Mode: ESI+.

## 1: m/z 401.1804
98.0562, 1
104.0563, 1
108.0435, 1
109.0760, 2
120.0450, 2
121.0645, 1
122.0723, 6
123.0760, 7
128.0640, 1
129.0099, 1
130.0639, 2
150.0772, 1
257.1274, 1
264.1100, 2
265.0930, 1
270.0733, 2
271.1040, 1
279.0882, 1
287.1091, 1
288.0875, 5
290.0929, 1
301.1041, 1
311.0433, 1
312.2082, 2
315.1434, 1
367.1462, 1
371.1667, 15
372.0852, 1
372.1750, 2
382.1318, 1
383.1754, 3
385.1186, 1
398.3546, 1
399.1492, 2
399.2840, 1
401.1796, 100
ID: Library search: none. No formula scored well. Mass differences fit CH2O to 371.1667. Fragments with one fitting formula: 109.0760 C6H9N2+. RT = 6.2 min

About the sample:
Organism or sample type: Streptomyces
Acquired on: micrOTOF-Q II
Preparation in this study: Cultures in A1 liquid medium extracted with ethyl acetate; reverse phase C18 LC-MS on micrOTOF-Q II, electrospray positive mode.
Run details: material: bacterial culture extract; setting: deep sea; extract: ethyl acetate; insecticidal activity class: C; method: C18 reverse phase, ESI positive, micrOTOF-Q II; medium: A1 liquid medium
Study: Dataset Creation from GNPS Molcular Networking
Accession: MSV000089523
